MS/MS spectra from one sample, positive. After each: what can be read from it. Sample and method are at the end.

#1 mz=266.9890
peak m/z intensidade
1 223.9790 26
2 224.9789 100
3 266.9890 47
Reads as inorganic or metal-containing ion. Estimated probability 0.80. Elutes at 4748 s.

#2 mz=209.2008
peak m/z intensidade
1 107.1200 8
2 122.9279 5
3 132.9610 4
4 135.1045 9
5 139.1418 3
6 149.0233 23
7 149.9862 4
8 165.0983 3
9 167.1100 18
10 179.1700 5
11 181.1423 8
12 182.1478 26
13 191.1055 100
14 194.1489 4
Ion formula C13H25N2+; adduct and structure open. This scan alone may not settle the call. Much of the strong signal is not assigned to this ion. Elutes at 4681 s.

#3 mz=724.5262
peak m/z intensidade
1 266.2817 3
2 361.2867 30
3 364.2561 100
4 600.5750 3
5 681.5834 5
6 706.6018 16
Tentative composition C41H75NO7P+. Elutes at 4727 s.

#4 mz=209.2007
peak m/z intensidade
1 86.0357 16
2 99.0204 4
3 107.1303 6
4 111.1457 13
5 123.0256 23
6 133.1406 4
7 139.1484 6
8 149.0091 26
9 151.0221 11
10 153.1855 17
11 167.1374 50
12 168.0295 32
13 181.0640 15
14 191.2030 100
Ion formula C13H25N2+; adduct and structure open. This scan alone may not settle the call. Much of the strong signal is not assigned to this ion. Elutes at 4767 s.

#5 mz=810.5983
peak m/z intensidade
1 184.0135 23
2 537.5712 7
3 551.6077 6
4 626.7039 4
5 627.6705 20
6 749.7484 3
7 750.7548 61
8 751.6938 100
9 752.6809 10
Tentative composition C46H85NO8P+. Much of the strong signal is not assigned to this ion. Elutes at 4828 s.

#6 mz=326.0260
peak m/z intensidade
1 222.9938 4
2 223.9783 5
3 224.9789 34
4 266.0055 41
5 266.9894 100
Precursor loses C2H4O2 to 266.0055. Formula candidates: C12H12N3O4S2+ (96% of fragment height). If right, neutral C12H11N3O4S2, [M+H]+. Under C12H12N3O4S2+: assigned ions: 266.9894 C10H7N2O3S2+, 266.0055 C10H8N3O2S2+, 224.9789 C8H5N2O2S2+, 223.9783 C4H6N3O4S2+. Elutes at 4777 s.

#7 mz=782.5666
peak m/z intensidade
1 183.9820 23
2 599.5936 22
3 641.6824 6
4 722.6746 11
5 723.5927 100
Ion formula C42H82NNaO8P+; adduct and structure open. This scan alone may not settle the call. Elutes at 4698 s.

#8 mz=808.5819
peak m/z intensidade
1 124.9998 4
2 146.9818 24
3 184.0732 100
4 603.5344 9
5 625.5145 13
A weak lead: PC 38:5, C46H82NO8P, [M+H]+. Estimated probability 0.55. Elutes at 4669 s.
Assigned peaks: 184.0732 C5H15NO4P+; 603.5344 C39H71O4+; 625.5145 C34H74O7P+

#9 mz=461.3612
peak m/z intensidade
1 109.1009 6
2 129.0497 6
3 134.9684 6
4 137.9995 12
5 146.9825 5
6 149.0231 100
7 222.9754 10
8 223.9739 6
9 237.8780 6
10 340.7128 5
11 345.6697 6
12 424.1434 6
Ion C29H49O4+, likely [M+H]+ of C29H48O4; structure open. Class: Benzene and substituted derivatives. Estimated probability 0.83. Elutes at 4793 s.
Candidates for C29H48O4 [M+H]+, with the chance of each: 1-O-decyl 2-O-undecyl benzene-1,2-dicarboxylate, CCCCCCCCCCCOC(=O)c1ccccc1C(=O)OCCCCCCCCCC 0.15; 2-henicosoxycarbonylbenzoic acid, CCCCCCCCCCCCCCCCCCCCCOC(=O)c1ccccc1C(=O)O 0.05; 1-O-octyl 2-O-tridecyl benzene-1,2-dicarboxylate, CCCCCCCCCCCCCOC(=O)c1ccccc1C(=O)OCCCCCCCC 0.04; other 0.76
Assigned peaks: 109.1009 C8H13+; 149.0231 C8H5O3+

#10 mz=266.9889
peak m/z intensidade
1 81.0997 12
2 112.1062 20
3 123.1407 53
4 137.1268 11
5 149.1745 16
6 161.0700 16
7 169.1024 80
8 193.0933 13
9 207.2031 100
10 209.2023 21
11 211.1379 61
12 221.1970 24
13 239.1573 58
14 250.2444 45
Reads as inorganic or metal-containing ion. This scan alone may not settle the call. Estimated probability 0.78. Elutes at 4688 s.

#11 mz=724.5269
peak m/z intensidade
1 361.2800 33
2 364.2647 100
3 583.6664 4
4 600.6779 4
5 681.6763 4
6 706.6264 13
Ion formula C41H75NO7P+; adduct and structure open. Class: Glycerophospholipids. This scan alone may not settle the call. Estimated probability 0.98. Elutes at 4789 s.
Assigned peaks: 364.2647 C25H34NO+

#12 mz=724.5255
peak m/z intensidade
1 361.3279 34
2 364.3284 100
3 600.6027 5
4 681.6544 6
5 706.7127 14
Ion formula C41H75NO7P+; adduct and structure open. This scan alone may not settle the call. Elutes at 4857 s.

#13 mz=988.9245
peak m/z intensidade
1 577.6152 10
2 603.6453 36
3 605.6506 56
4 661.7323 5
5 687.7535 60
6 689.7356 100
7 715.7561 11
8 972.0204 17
Tentative composition C63H122NO6+. Elutes at 4419 s.

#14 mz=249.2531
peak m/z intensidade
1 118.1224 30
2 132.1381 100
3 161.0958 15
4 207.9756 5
Small ions: 132.1381 C7H18NO+, 118.1224 C6H16NO+. Elutes at 4847 s.

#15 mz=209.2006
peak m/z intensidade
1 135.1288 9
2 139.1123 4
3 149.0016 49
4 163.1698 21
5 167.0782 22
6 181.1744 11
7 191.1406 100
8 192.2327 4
Ion formula C13H25N2+; adduct and structure open. This scan alone may not settle the call. Much of the strong signal is not assigned to this ion. Elutes at 4522 s.

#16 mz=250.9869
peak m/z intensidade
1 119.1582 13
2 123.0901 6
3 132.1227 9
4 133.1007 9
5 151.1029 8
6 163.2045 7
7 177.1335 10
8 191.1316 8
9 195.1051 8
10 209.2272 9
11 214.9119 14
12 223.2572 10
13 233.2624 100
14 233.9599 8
Reads as inorganic or metal-containing ion. This scan alone may not settle the call. Estimated probability 0.78. Elutes at 4855 s.

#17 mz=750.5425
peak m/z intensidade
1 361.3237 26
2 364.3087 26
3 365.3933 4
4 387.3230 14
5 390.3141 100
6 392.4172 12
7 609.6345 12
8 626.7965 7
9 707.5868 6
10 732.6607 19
Ion formula C43H77NO7P+; adduct and structure open. Class: Glycerophospholipids. This scan alone may not settle the call. Estimated probability 0.98. Elutes at 4549 s.

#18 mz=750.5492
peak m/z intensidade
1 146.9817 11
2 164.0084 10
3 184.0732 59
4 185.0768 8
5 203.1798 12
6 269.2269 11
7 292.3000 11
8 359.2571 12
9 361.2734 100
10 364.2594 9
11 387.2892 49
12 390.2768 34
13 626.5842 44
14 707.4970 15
Unassigned. Elutes at 4794 s.

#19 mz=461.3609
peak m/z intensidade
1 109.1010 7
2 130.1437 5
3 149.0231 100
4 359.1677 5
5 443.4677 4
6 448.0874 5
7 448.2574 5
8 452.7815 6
Tentative composition C29H49O4+. Class: Benzene and substituted derivatives. Estimated probability 0.71. Elutes at 4495 s.
Candidates for C29H48O4 [M+H]+, with the chance of each: 1-O-decyl 2-O-undecyl benzene-1,2-dicarboxylate, CCCCCCCCCCCOC(=O)c1ccccc1C(=O)OCCCCCCCCCC 0.17; 1-O-decyl 2-O-(9-methyldecyl) benzene-1,2-dicarboxylate, CCCCCCCCCCOC(=O)c1ccccc1C(=O)OCCCCCCCCC(C)C 0.06; 1-O-hexadecyl 2-O-(3-methylbutyl) benzene-1,2-dicarboxylate, CCCCCCCCCCCCCCCCOC(=O)c1ccccc1C(=O)OCCC(C)C 0.05; 2-O-hexan-3-yl 1-O-pentadecyl benzene-1,2-dicarboxylate, CCCCCCCCCCCCCCCOC(=O)c1ccccc1C(=O)OC(CC)CCC 0.04; 2-O-(8-methylnonyl) 1-O-undecyl benzene-1,2-dicarboxylate, CCCCCCCCCCCOC(=O)c1ccccc1C(=O)OCCCCCCCC(C)C 0.04; other 0.64
Assigned peaks: 109.1010 C8H13+; 149.0231 C8H5O3+

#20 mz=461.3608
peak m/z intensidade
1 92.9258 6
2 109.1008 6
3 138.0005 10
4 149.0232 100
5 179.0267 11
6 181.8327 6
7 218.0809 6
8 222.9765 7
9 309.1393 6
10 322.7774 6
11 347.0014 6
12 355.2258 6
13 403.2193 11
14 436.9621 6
Ion C29H49O4+, likely [M+H]+ of C29H48O4; structure open. Class: Benzene and substituted derivatives. This scan alone may not settle the call. Estimated probability 0.80. Elutes at 4852 s.
Candidates for C29H48O4 [M+H]+, with the chance of each: 1-O-decyl 2-O-undecyl benzene-1,2-dicarboxylate, CCCCCCCCCCCOC(=O)c1ccccc1C(=O)OCCCCCCCCCC 0.12; 2-henicosoxycarbonylbenzoic acid, CCCCCCCCCCCCCCCCCCCCCOC(=O)c1ccccc1C(=O)O 0.04; 1-O-octyl 2-O-tridecyl benzene-1,2-dicarboxylate, CCCCCCCCCCCCCOC(=O)c1ccccc1C(=O)OCCCCCCCC 0.03; other 0.81
Assigned peaks: 109.1008 C8H13+; 149.0232 C8H5O3+

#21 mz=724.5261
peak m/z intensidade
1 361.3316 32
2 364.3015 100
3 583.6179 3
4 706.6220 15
Ion formula C41H75NO7P+; adduct and structure open. Class: Glycerophospholipids. This scan alone may not settle the call. Estimated probability 0.97. Elutes at 4475 s.
Assigned peaks: 361.3316 C21H45O4+; 364.3015 C26H38N+

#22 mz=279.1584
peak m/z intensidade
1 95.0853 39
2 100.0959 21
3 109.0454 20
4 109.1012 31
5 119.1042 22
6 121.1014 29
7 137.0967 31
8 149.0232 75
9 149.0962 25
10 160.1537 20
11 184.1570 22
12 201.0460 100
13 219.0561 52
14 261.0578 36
Ion C16H23O4+, likely [M+H]+ of C16H22O4; structure open. Elutes at 4828 s.

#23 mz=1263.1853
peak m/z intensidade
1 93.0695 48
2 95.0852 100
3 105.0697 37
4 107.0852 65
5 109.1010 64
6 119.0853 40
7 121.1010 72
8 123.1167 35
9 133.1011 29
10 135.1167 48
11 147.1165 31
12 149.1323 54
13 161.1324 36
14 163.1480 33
Small ions: 163.1480 C12H19+, 161.1324 C12H17+, 149.1323 C11H17+, 147.1165 C11H15+, 135.1167 C10H15+, 133.1011 C10H13+, 123.1167 C9H15+, 121.1010 C9H13+, 119.0853 C9H11+, 109.1010 C8H13+, 107.0852 C8H11+, 105.0697 C8H9+, 95.0852 C7H11+, 93.0695 C7H9+. Elutes at 4483 s.

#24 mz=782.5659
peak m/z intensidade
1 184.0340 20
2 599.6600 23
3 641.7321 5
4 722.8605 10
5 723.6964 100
Tentative composition C44H81NO8P+. Much of the strong signal is not assigned to this ion. Elutes at 4822 s.

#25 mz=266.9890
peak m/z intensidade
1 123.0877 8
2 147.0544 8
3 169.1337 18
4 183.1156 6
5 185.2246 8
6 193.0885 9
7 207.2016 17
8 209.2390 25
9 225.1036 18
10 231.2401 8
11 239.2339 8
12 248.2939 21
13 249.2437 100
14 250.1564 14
Reads as inorganic or metal-containing ion. This scan alone may not settle the call. Estimated probability 0.78. Elutes at 4811 s.

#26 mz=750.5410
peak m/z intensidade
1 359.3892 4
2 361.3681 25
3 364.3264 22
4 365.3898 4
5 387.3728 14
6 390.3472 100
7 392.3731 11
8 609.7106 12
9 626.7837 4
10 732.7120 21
Ion formula C43H77NO7P+; adduct and structure open. Class: Glycerophospholipids. This scan alone may not settle the call. Estimated probability 0.98. Elutes at 4414 s.

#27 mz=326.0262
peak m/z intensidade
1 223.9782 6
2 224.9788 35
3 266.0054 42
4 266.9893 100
Precursor loses C2H4O2 to 266.0054. Formula candidates: C12H12N3O4S2+ (95% of fragment height). Elutes at 4838 s.

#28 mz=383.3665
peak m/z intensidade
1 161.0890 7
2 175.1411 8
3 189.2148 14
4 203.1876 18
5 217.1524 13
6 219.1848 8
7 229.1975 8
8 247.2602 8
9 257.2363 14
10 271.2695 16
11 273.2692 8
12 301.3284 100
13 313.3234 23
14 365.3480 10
Ion formula C28H47+; adduct and structure open. This scan alone may not settle the call. Much of the strong signal is not assigned to this ion. Elutes at 4422 s.

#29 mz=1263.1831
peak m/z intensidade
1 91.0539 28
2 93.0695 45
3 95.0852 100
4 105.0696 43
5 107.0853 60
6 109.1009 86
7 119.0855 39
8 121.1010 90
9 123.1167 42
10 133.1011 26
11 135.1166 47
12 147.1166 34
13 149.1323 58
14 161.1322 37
Small ions: 161.1322 C12H17+, 149.1323 C11H17+, 147.1166 C11H15+, 135.1166 C10H15+, 133.1011 C10H13+, 123.1167 C9H15+, 121.1010 C9H13+, 119.0855 C9H11+, 109.1009 C8H13+, 107.0853 C8H11+, 105.0696 C8H9+, 95.0852 C7H11+, 93.0695 C7H9+, 91.0539 C7H7+. Commonly read as 91.0539 (benzyl or tropylium), though other structures fit. Elutes at 4482 s.

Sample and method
Source: Papio anubis
MS platform: LTQ Orbitrap Velos (Thermo Scientific)
Preparation in this study: Lipid extraction from fetal left ventricle tissue; nanoACQUITY UPLC HSS T3 reverse-phase column, positive ESI, LTQ Orbitrap Velos, m/z 200-2000.
Material: fetal cardiac tissue
Title: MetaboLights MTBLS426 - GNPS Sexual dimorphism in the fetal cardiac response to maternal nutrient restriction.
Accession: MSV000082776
